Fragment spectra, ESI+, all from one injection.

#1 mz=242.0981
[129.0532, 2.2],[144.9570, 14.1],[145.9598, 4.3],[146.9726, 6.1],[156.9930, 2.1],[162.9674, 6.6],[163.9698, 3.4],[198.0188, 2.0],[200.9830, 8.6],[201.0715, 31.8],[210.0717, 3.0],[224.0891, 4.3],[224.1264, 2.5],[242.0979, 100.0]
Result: The ion is C9H17NNaO5+. This ion alone may not settle the call. It comes off at 1.1 min.

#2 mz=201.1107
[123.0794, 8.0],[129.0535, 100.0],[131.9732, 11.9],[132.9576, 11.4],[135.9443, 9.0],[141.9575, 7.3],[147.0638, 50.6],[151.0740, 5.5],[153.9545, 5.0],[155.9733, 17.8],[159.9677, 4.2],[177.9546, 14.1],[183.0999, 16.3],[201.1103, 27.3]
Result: Ion C10H17O4+, likely [M+H]+ of C10H16O4; structure open. (p = 0.85). It comes off at 1.1 min.
Peak assignments: 201.1103 precursor; 183.0999 C10H15O3+ (loss of H2O); 151.0740 C9H11O2+ (loss of CH6O2); 147.0638 C6H11O4+ (loss of C4H6); 129.0535 C6H9O3+ (loss of C4H8O); 123.0794 C8H11O+ (loss of C2H6O3)

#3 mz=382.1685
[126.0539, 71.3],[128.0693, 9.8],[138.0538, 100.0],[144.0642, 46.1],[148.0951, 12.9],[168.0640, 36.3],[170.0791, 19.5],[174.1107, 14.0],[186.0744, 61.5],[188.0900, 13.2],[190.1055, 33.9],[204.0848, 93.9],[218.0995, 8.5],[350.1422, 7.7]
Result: [M+H]+ of C15H27NO10; a weak lead is alpha-Fucp-(1->3)-GlcpNAcOMe, COC1OC(CO)C(O)C(OC2OC(C)C(O)C(O)C2O)C1NC(C)=O or something close to it. Likely class: Organooxygen compounds. (p = 0.51). It comes off at 1.1 min.
Possible structures for C15H27NO10 [M+H]+ (probability): alpha-Fucp-(1->3)-GlcpNAcOMe, COC1OC(CO)C(O)C(OC2OC(C)C(O)C(O)C2O)C1NC(C)=O, p=0.14; COC1OC(CO)C(OC2OC(C)C(O)C(O)C2O)C(O)C1NC(C)=O, p=0.04; COC1OC(COC2OC(C)C(O)C(O)C2O)C(O)C(O)C1NC(C)=O, p=0.03; other, p=0.79
Peak assignments: 350.1422 C14H24NO9+ (loss of CH4O); 218.0995 C9H16NO5+ (loss of C6H12O5); 204.0848 C8H14NO5+ (loss of C7H14O5); 190.1055 C8H16NO4+ (loss of C7H12O6); 188.0900 C8H14NO4+ (loss of C7H14O6); 186.0744 C8H12NO4+ (loss of C7H16O6); 174.1107 C8H16NO3+; 170.0791 C8H12NO3+; 168.0640 C8H10NO3+; 148.0951 C6H14NO3+; 144.0642 C6H10NO3+; 138.0538 C7H8NO2+; 128.0693 C6H10NO2+; 126.0539 C6H8NO2+

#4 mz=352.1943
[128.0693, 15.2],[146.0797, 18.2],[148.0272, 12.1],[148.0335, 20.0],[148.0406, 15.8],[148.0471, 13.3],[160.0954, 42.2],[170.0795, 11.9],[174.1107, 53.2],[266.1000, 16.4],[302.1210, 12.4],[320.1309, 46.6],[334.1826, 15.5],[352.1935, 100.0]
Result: Ion C15H30NO8+, likely [M+H]+ of C15H29NO8; structure open. (p = 0.82). It comes off at 1.1 min.
Peak assignments: 352.1935 precursor; 334.1826 C15H28NO7+ (loss of H2O); 174.1107 C8H16NO3+ (loss of C7H14O5); 170.0795 C8H12NO3+ (loss of C7H18O5); 160.0954 C7H14NO3+ (loss of C8H16O5); 146.0797 C6H12NO3+; 128.0693 C6H10NO2+

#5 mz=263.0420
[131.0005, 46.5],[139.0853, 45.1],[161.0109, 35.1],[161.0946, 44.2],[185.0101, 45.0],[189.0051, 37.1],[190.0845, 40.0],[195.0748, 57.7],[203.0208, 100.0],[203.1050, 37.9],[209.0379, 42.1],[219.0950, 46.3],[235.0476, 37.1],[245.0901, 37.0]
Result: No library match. No formula scored well. Losses from the precursor: CO to 235.0476, C2H4O2 to 203.0208, C5H8O4 to 131.0005. Small ions: 139.0853 C7H11N2O+. It comes off at 1.1 min.

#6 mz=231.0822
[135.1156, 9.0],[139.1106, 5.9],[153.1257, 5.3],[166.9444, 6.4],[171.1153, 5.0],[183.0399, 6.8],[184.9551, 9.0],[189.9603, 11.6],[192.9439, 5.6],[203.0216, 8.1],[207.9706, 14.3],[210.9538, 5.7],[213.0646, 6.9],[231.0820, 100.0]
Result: Best ion formula, uncertain: C8H16NaO6+. This spectrum alone may not be enough to confirm it. It comes off at 1.1 min.

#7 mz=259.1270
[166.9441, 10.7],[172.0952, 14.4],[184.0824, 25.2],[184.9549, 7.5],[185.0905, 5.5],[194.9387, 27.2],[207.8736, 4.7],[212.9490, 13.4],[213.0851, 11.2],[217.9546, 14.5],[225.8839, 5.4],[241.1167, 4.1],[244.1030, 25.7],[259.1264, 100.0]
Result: Ion C11H19N2O5+, likely [M+H]+ of C11H18N2O5; structure open. (p = 0.98). It comes off at 1.2 min.
Peak assignments: 259.1264 precursor; 244.1030 C10H16N2O5+•; 241.1167 C11H17N2O4+ (loss of H2O); 213.0851 C9H13N2O4+ (loss of C2H6O); 185.0905 C8H13N2O3+ (loss of C3H6O2); 184.0824 C8H12N2O3+•; 172.0952 C8H14NO3+ (loss of C3H5NO2)

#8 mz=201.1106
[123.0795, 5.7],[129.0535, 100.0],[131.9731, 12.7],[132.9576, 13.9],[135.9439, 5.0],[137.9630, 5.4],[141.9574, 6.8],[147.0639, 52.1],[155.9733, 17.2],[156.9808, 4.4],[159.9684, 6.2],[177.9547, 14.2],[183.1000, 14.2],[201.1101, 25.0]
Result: Ion C10H17O4+, likely [M+H]+ of C10H16O4; structure open. (p = 0.85). It comes off at 1.2 min.
Peak assignments: 201.1101 precursor; 183.1000 C10H15O3+ (loss of H2O); 147.0639 C6H11O4+ (loss of C4H6); 129.0535 C6H9O3+ (loss of C4H8O); 123.0795 C8H11O+ (loss of C2H6O3)

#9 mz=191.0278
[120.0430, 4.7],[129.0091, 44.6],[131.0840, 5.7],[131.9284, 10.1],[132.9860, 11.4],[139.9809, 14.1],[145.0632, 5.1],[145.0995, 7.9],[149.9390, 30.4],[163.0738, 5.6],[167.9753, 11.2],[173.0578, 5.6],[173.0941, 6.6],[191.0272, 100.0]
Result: Likely calcium adduct ion: CaC5H13NO2S+. (p = 0.51). It comes off at 1.2 min.

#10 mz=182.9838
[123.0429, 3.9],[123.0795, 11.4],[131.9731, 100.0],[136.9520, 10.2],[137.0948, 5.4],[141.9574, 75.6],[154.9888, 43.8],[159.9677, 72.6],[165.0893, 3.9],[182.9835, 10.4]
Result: Reads as inorganic or metal-containing ion. (p = 0.80). It comes off at 1.2 min.

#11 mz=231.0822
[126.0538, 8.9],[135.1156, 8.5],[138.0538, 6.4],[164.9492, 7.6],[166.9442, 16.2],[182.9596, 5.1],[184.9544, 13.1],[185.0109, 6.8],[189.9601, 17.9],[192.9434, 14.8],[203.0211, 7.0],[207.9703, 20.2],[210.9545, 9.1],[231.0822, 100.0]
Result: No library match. No formula scored well. Small ions: 138.0538 C7H8NO2+, 126.0538 C6H8NO2+. It comes off at 1.3 min.

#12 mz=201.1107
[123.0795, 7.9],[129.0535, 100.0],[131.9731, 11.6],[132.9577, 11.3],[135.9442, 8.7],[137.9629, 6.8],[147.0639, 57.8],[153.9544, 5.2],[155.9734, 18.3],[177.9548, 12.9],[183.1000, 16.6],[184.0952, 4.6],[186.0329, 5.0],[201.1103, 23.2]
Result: Ion C10H17O4+, likely [M+H]+ of C10H16O4; structure open. (p = 0.85). It comes off at 1.3 min.
Peak assignments: 201.1103 precursor; 183.1000 C10H15O3+ (loss of H2O); 147.0639 C6H11O4+ (loss of C4H6); 129.0535 C6H9O3+ (loss of C4H8O); 123.0795 C8H11O+ (loss of C2H6O3)

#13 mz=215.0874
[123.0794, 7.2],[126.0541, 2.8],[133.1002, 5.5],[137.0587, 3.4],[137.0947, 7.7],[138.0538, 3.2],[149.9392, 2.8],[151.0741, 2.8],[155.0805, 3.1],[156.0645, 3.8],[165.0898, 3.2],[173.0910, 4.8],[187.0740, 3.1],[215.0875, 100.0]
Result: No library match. No formula scored well. Small ions: 173.0910 C7H13N2O3+, 156.0645 C7H10NO3+, 155.0805 C7H11N2O2+, 138.0538 C7H8NO2+. It comes off at 1.3 min.

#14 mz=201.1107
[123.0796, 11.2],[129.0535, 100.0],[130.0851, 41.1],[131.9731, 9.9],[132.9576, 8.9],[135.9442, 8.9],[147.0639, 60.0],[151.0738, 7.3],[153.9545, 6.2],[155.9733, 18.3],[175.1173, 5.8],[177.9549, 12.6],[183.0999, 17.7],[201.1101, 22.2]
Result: Ion C10H17O4+, likely [M+H]+ of C10H16O4; structure open. (p = 0.83). It comes off at 1.4 min.
Peak assignments: 201.1101 precursor; 183.0999 C10H15O3+ (loss of H2O); 151.0738 C9H11O2+ (loss of CH6O2); 147.0639 C6H11O4+ (loss of C4H6); 129.0535 C6H9O3+ (loss of C4H8O); 123.0796 C8H11O+ (loss of C2H6O3)

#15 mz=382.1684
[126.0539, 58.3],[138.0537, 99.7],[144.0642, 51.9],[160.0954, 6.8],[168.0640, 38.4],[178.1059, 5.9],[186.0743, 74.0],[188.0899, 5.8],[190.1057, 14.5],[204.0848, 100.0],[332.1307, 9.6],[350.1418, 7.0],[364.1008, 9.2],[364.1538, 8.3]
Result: [M+H]+ of C15H27NO10; a weak lead is alpha-Fucp-(1->3)-GlcpNAcOMe, COC1OC(CO)C(O)C(OC2OC(C)C(O)C(O)C2O)C1NC(C)=O or something close to it. (p = 0.51). It comes off at 1.4 min.
Possible structures for C15H27NO10 [M+H]+ (probability): alpha-Fucp-(1->3)-GlcpNAcOMe, COC1OC(CO)C(O)C(OC2OC(C)C(O)C(O)C2O)C1NC(C)=O, p=0.14; COC1OC(CO)C(OC2OC(C)C(O)C(O)C2O)C(O)C1NC(C)=O, p=0.04; COC1OC(COC2OC(C)C(O)C(O)C2O)C(O)C(O)C1NC(C)=O, p=0.03; other, p=0.79
Peak assignments: 350.1418 C14H24NO9+ (loss of CH4O); 332.1307 C14H22NO8+ (loss of CH6O2); 204.0848 C8H14NO5+ (loss of C7H14O5); 190.1057 C8H16NO4+ (loss of C7H12O6); 188.0899 C8H14NO4+ (loss of C7H14O6); 186.0743 C8H12NO4+ (loss of C7H16O6); 178.1059 C7H16NO4+; 168.0640 C8H10NO3+; 160.0954 C7H14NO3+; 144.0642 C6H10NO3+; 138.0537 C7H8NO2+; 126.0539 C6H8NO2+

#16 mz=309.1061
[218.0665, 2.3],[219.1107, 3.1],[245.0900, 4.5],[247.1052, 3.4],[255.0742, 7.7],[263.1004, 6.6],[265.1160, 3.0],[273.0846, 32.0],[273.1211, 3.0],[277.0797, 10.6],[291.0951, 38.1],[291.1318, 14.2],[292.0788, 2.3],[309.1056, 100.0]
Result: Ion C14H17N2O6+, likely [M+H]+ of C14H16N2O6; structure open. (p = 0.86). It comes off at 1.4 min.
Peak assignments: 309.1056 precursor; 292.0788 C14H14NO6+ (loss of NH3); 291.0951 C14H15N2O5+ (loss of H2O); 277.0797 C13H13N2O5+ (loss of CH4O); 273.0846 C14H13N2O4+ (loss of 2 H2O); 265.1160 C13H17N2O4+ (loss of CO2); 263.1004 C13H15N2O4+ (loss of CH2O2); 255.0742 C14H11N2O3+ (loss of 3 H2O); 247.1052 C13H15N2O3+ (loss of CH2O3); 245.0900 C13H13N2O3+ (loss of CH2O2 + H2O); 219.1107 C12H15N2O2+ (loss of C2H2O4)

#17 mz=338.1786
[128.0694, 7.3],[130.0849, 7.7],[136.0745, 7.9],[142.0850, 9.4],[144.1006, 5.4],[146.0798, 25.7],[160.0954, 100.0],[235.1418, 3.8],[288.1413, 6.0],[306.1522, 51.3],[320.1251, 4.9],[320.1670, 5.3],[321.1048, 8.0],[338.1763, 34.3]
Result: The ion is C14H28NO8+. Likely class: Organooxygen compounds. This scan alone may not settle the call. (p = 0.97). It comes off at 1.5 min.
Peak assignments: 338.1763 precursor; 320.1670 C14H26NO7+ (loss of H2O); 306.1522 C13H24NO7+ (loss of CH4O); 288.1413 C13H22NO6+ (loss of CH6O2); 160.0954 C7H14NO3+ (loss of C7H14O5); 146.0798 C6H12NO3+ (loss of C8H16O5); 144.1006 C7H14NO2+ (loss of C7H14O6); 142.0850 C7H12NO2+ (loss of C7H16O6); 136.0745 C8H10NO+; 130.0849 C6H12NO2+; 128.0694 C6H10NO2+

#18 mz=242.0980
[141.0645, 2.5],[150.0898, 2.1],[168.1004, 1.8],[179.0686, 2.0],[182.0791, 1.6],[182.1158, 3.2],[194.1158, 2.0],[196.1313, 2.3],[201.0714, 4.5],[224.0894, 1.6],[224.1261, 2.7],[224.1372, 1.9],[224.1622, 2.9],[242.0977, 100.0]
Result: The ion is C9H17NNaO5+. This ion alone may not settle the call. It comes off at 1.5 min.

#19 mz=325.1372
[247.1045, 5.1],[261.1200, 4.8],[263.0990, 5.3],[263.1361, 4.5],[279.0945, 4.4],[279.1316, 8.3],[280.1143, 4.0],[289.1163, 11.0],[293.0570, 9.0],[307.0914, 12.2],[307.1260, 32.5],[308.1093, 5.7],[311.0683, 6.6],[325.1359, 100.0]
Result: Ion C15H21N2O6+, likely [M+H]+ of C15H20N2O6; structure open. (p = 0.76). It comes off at 1.5 min.
Peak assignments: 325.1359 precursor; 308.1093 C15H18NO6+ (loss of NH3); 307.1260 C15H19N2O5+ (loss of H2O); 289.1163 C15H17N2O4+ (loss of 2 H2O); 279.1316 C14H19N2O4+ (loss of CH2O2); 279.0945 C13H15N2O5+ (loss of C2H6O); 263.1361 C14H19N2O3+ (loss of CH2O3)

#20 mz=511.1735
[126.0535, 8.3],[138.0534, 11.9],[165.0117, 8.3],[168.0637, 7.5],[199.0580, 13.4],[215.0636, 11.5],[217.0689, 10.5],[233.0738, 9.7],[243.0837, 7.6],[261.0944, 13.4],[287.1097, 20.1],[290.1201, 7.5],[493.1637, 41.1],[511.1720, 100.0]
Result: Best ion formula, uncertain: C19H31N2O14+. (p = 0.74). It comes off at 1.6 min.
Peak assignments: 511.1720 precursor; 493.1637 C19H29N2O13+ (loss of H2O); 290.1201 C12H20NO7+; 287.1097 C13H19O7+; 261.0944 C11H17O7+; 243.0837 C11H15O6+; 233.0738 C8H13N2O6+; 217.0689 C9H13O6+; 215.0636 C8H11N2O5+; 199.0580 C9H11O5+; 168.0637 C8H10NO3+; 138.0534 C7H8NO2+; 126.0535 C6H8NO2+

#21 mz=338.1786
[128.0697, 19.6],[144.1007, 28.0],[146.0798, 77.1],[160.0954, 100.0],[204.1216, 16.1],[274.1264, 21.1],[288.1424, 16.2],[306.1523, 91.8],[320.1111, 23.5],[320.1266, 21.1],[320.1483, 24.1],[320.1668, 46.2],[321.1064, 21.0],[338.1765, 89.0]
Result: The ion is C14H28NO8+. Likely class: Organooxygen compounds. This scan alone may not settle the call. (p = 0.97). It comes off at 1.6 min.
Peak assignments: 338.1765 precursor; 320.1668 C14H26NO7+ (loss of H2O); 306.1523 C13H24NO7+ (loss of CH4O); 288.1424 C13H22NO6+ (loss of CH6O2); 274.1264 C12H20NO6+ (loss of C2H8O2); 204.1216 C9H18NO4+ (loss of C5H10O4); 160.0954 C7H14NO3+ (loss of C7H14O5); 146.0798 C6H12NO3+ (loss of C8H16O5); 144.1007 C7H14NO2+ (loss of C7H14O6); 128.0697 C6H10NO2+

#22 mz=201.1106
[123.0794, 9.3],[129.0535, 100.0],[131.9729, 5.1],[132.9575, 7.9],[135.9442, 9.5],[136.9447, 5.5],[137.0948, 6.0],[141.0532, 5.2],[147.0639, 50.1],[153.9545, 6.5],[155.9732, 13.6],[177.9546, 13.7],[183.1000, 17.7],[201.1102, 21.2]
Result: Ion C10H17O4+, likely [M+H]+ of C10H16O4; structure open. (p = 0.84). It comes off at 1.6 min.
Peak assignments: 201.1102 precursor; 183.1000 C10H15O3+ (loss of H2O); 147.0639 C6H11O4+ (loss of C4H6); 141.0532 C7H9O3+ (loss of C3H8O); 137.0948 C9H13O+ (loss of CH2O2 + H2O); 129.0535 C6H9O3+ (loss of C4H8O); 123.0794 C8H11O+ (loss of C2H6O3)

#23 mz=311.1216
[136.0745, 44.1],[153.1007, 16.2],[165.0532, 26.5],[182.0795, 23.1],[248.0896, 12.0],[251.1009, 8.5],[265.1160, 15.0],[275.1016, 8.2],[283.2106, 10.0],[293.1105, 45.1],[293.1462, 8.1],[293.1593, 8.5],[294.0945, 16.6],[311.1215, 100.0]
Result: [M+H]+ of C14H18N2O6; a weak lead is NC(=O)CCC(NC(Cc1ccc(O)cc1)C(=O)O)C(=O)O or something close to it. (p = 0.51). It comes off at 1.7 min.
Possible structures for C14H18N2O6 [M+H]+ (probability): NC(=O)CCC(NC(Cc1ccc(O)cc1)C(=O)O)C(=O)O, p=0.16; other, p=0.84
Peak assignments: 311.1215 precursor; 294.0945 C14H16NO6+ (loss of NH3); 293.1105 C14H17N2O5+ (loss of H2O); 265.1160 C13H17N2O4+ (loss of CH2O2); 251.1009 C12H15N2O4+ (loss of C2H4O2); 248.0896 C13H14NO4+ (loss of CH5NO2); 182.0795 C9H12NO3+ (loss of C5H7NO3); 165.0532 C9H9O3+ (loss of C5H10N2O3); 153.1007 C8H13N2O+ (loss of C6H6O5); 136.0745 C8H10NO+ (loss of C6H9NO5)

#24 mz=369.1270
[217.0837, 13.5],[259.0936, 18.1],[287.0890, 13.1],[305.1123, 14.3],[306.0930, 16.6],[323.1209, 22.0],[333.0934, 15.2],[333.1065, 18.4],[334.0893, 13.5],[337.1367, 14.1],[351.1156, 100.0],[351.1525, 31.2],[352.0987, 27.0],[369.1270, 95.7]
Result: Ion C16H21N2O8+, likely [M+H]+ of C16H20N2O8; structure open. This scan alone may not settle the call. (p = 0.78). It comes off at 1.9 min.
Peak assignments: 369.1270 precursor; 352.0987 C16H18NO8+ (loss of NH3); 351.1156 C16H19N2O7+ (loss of H2O); 334.0893 C16H16NO7+ (loss of H2O + NH3); 323.1209 C15H19N2O6+ (loss of CH2O2); 259.0936 C15H15O4+ (loss of CH6N2O4); 217.0837 C13H13O3+ (loss of C3H8N2O5)

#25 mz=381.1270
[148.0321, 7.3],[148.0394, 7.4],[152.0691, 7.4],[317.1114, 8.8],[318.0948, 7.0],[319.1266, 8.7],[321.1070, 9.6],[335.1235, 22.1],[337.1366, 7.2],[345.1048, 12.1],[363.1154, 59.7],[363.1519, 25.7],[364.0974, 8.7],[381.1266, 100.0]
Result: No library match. No formula scored well. Losses from the precursor: H2O to 363.1154, 2 H2O to 345.1048, CO2 to 337.1366, CH2O2 + H2O to 317.1114. Small ions: 152.0691 C8H10NO2+. It comes off at 1.9 min.

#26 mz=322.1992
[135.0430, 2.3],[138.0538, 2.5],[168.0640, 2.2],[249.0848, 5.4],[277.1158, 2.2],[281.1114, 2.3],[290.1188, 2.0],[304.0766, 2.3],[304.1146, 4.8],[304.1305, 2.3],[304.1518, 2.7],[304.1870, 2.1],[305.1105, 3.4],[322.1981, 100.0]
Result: Best ion formula, uncertain: C18H28NO4+. It comes off at 1.9 min.

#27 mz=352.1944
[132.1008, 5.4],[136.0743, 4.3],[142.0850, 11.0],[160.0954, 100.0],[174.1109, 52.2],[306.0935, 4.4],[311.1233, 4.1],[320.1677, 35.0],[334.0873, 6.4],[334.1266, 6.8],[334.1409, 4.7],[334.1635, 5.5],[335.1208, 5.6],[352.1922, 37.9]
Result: Ion C15H30NO8+, likely [M+H]+ of C15H29NO8; structure open. (p = 0.77). It comes off at 1.9 min.
Possible structures for C15H29NO8 [M+H]+ (probability): COC1OC(CO)C(OC2OC(CO)C(C)C(O)C2N)C(O)C1C, p=0.11; other, p=0.89
Peak assignments: 352.1922 precursor; 320.1677 C14H26NO7+ (loss of CH4O); 174.1109 C8H16NO3+ (loss of C7H14O5); 160.0954 C7H14NO3+ (loss of C8H16O5); 142.0850 C7H12NO2+; 136.0743 C8H10NO+; 132.1008 C6H14NO2+

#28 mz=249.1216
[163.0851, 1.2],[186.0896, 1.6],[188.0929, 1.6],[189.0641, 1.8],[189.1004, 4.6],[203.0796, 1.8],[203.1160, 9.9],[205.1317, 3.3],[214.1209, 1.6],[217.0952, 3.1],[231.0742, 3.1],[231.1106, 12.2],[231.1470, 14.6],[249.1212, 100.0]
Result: The ion is C13H17N2O3+. (p = 0.92). It comes off at 1.9 min.
Peak assignments: 249.1212 precursor; 231.1106 C13H15N2O2+ (loss of H2O); 217.0952 C12H13N2O2+ (loss of CH4O); 205.1317 C12H17N2O+ (loss of CO2); 203.1160 C12H15N2O+ (loss of CH2O2); 203.0796 C11H11N2O2+ (loss of C2H6O); 189.1004 C11H13N2O+ (loss of C2H4O2); 189.0641 C10H9N2O2+ (loss of C3H8O); 188.0929 C11H12N2O+•; 186.0896 C12H12NO+ (loss of CH5NO2); 163.0851 C9H11N2O+ (loss of C4H6O2)

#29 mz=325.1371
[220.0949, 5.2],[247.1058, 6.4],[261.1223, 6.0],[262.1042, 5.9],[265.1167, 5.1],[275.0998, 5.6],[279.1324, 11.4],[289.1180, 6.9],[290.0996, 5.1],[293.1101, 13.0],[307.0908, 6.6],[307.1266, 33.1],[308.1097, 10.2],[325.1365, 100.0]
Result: Ion C15H21N2O6+, likely [M+H]+ of C15H20N2O6; structure open. This scan alone may not settle the call. (p = 0.90). It comes off at 2.0 min.
Peak assignments: 325.1365 precursor; 308.1097 C15H18NO6+ (loss of NH3); 307.1266 C15H19N2O5+ (loss of H2O); 293.1101 C14H17N2O5+ (loss of CH4O); 290.0996 C15H16NO5+ (loss of H2O + NH3); 279.1324 C14H19N2O4+ (loss of CH2O2); 275.0998 C14H15N2O4+ (loss of CH6O2); 265.1167 C13H17N2O4+ (loss of C2H4O2); 262.1042 C14H16NO4+ (loss of CH5NO2); 247.1058 C13H15N2O3+ (loss of C2H6O3); 220.0949 C12H14NO3+ (loss of C3H7NO3)

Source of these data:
Acquired on: Orbitrap Fusion
Preparation in this study: Positive mode LC-MS/MS on an Orbitrap Fusion; MS2 acquisition.
Method: positive mode, MS2, Orbitrap Fusion
Data set: DOM Interlab-LCMS 2021 - lab20
